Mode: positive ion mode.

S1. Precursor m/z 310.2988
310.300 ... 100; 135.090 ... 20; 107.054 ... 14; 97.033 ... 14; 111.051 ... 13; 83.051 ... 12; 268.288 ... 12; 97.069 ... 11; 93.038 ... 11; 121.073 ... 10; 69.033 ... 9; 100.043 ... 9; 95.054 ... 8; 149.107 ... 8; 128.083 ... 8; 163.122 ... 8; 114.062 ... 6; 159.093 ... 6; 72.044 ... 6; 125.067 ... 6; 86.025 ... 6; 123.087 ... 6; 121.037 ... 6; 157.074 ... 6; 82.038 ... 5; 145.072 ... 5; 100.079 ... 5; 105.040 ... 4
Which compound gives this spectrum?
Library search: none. No confident formula. Losses from the precursor: C2H2O to 268.288. Low-mass fragments fit 72.044 C3H6NO+, 69.033 C4H5O+. Elutes at 478 s.

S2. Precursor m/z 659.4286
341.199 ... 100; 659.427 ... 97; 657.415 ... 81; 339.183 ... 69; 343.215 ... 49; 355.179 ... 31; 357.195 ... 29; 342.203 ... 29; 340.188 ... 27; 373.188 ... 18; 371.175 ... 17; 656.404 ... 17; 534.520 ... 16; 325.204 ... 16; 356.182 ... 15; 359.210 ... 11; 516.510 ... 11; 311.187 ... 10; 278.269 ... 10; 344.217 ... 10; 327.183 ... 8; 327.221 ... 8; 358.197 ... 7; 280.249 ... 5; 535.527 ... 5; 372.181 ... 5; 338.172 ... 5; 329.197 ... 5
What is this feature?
Ion formula probably C40H60NaO6+. A better scan would help confirm this. Elutes at 481 s.

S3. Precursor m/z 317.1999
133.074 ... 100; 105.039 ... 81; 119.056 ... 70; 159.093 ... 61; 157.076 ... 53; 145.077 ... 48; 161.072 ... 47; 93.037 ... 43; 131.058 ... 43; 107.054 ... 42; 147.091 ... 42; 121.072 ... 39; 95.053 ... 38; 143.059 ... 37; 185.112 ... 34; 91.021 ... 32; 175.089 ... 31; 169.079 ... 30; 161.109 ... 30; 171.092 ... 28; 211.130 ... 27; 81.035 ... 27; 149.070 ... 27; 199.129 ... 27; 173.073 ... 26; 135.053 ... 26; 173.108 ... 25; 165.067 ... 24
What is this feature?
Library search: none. No confident formula. Low-mass fragments fit 171.092 C11H11N2+. Elutes at 474 s.

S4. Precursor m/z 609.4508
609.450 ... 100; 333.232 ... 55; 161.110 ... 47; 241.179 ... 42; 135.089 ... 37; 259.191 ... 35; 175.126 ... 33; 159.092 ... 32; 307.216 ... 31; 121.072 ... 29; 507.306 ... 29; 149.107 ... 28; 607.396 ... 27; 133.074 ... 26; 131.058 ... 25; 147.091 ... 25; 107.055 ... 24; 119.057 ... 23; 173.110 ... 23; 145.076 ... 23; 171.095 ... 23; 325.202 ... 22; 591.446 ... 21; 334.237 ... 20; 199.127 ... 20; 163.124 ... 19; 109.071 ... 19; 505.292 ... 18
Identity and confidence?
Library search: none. No confident formula. Low-mass fragments fit 149.107 C9H13N2+. Elutes at 478 s.

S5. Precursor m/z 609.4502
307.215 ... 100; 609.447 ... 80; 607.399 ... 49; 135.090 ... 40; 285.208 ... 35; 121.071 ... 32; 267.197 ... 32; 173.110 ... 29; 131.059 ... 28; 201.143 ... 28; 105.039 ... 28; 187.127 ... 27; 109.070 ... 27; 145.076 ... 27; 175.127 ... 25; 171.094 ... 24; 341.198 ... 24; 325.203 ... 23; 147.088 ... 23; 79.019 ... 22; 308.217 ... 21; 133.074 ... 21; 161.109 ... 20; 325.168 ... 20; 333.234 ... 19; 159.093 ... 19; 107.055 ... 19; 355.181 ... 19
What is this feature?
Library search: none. No confident formula. Elutes at 481 s.

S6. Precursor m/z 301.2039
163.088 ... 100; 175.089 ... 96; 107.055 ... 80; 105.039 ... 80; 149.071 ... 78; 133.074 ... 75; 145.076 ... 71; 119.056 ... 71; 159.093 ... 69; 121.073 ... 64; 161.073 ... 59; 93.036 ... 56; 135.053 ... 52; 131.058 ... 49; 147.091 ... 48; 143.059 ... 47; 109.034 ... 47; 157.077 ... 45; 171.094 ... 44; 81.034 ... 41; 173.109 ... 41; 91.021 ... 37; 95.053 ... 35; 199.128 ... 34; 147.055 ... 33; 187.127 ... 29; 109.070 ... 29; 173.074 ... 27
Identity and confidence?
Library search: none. No confident formula. Elutes at 473 s.

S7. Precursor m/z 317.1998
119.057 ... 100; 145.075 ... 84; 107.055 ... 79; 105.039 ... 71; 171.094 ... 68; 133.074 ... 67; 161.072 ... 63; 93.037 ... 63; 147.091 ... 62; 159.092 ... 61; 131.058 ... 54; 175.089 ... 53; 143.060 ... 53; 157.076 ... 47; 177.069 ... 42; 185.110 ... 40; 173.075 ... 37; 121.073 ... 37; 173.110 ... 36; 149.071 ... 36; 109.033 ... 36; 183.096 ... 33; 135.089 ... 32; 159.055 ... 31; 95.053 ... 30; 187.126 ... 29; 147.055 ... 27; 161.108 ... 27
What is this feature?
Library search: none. No confident formula. Low-mass fragments fit 143.060 C9H7N2+. Elutes at 480 s.

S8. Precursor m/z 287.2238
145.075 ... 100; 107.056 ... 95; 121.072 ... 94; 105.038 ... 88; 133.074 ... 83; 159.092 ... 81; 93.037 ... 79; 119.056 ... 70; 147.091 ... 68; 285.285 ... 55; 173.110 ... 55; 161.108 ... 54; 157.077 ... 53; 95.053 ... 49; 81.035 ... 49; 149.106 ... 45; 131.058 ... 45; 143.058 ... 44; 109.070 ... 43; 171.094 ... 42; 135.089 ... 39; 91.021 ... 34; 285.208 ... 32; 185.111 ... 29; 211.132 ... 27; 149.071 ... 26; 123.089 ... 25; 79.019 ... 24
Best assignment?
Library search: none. No confident formula. Elutes at 475 s.

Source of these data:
Species: Sarcophyton glaucum
Mass spectrometer: maXis
Method: C18 reverse phase, ESI positive, maXis
Setting: marine, 5-30 m depth
Extract: dichloromethane-methanol (1:1)
Material: soft coral, dried
Data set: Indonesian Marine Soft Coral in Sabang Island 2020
